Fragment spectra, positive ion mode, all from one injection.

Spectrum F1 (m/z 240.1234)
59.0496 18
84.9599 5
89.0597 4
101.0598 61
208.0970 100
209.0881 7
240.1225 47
Ion formula C12H18NO4+; adduct and structure open. A better scan would help confirm this. RT 0.4 min.
Fragment ions: 59.0496: C3H7O+; 89.0597: C4H9O2+; 101.0598: C5H9O2+; 208.0970: C11H14NO3+ (CH4O lost); 240.1225: precursor

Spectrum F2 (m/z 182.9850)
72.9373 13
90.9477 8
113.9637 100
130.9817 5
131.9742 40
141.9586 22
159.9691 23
Likely inorganic or metal-containing ion. RT 0.4 min.

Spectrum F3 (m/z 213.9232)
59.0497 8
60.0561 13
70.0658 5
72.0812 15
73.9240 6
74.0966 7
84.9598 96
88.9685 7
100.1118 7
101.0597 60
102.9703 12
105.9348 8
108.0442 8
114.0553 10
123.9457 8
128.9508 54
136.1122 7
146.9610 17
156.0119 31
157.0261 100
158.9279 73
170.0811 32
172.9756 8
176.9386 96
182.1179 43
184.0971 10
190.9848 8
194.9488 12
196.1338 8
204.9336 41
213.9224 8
Likely inorganic or metal-containing ion. A better scan would help confirm this. RT 0.4 min.

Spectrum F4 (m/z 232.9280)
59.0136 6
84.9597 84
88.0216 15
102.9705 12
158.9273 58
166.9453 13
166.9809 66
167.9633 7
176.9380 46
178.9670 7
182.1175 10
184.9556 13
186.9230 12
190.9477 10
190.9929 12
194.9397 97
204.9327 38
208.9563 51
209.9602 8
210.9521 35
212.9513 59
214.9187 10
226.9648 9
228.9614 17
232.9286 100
Likely inorganic or metal-containing ion. RT 0.5 min.

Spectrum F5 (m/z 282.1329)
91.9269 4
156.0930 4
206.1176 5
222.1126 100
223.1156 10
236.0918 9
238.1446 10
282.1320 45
C14H20NO5+; most likely C14H19NO5 as [M+H]+. No structure assigned. RT 0.5 min.
Fragment ions: 206.1176: C12H16NO2+ (C2H4O3 lost); 222.1126: C12H16NO3+ (C2H4O2 lost); 236.0918: C12H14NO4+ (C2H6O lost); 238.1446: C13H20NO3+ (CO2 lost); 282.1320: precursor
Possible structures for C14H19NO5 [M+H]+ (probability): 27% CCN(C)c1ccc(C(O)(C(=O)OC)C(=O)OC)cc1; 73% something else

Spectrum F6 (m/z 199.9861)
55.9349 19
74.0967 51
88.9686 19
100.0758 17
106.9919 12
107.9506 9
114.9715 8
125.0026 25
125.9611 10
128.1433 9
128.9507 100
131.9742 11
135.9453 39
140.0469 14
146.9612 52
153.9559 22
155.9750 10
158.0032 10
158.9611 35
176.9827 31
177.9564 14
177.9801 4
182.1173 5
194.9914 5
Likely inorganic or metal-containing ion. RT 0.5 min.

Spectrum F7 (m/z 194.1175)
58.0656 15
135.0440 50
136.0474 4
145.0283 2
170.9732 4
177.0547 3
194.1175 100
[M]+ of C11H16NO2; a weak lead is (4-carboxyphenyl)methyl-trimethylazanium, C[N+](C)(C)Cc1ccc(C(=O)O)cc1 or something close to it. RT 0.5 min.
Fragment ions: 58.0656: C3H8N+; 135.0440: C8H7O2+ (C3H9N lost); 194.1175: precursor
Possible structures for C11H16NO2 [M]+ (probability): 34% (4-carboxyphenyl)methyl-trimethylazanium, C[N+](C)(C)Cc1ccc(C(=O)O)cc1; 6% (3-carboxyphenyl)methyl-trimethylazanium, C[N+](C)(C)Cc1cccc(C(=O)O)c1; 60% something else

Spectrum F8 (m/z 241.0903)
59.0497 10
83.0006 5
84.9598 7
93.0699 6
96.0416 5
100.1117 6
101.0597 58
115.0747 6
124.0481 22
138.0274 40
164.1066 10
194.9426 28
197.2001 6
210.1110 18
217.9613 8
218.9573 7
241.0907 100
Low-mass fragments fit 93.0699 C7H9+, 59.0497 C3H7O+. Formula: undetermined. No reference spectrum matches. RT 0.5 min.

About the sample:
Source: Mus musculus
Instrument: Q Exactive
Study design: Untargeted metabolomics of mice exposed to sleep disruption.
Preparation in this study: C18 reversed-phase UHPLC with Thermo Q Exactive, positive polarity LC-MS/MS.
Sample metadata: run type: standard; strain: C57BL/6N; method: C18 reversed-phase UHPLC, positive mode, Q Exactive; material: standard mix
Title: ONR MouseStudy
Tags: Sleep disruption
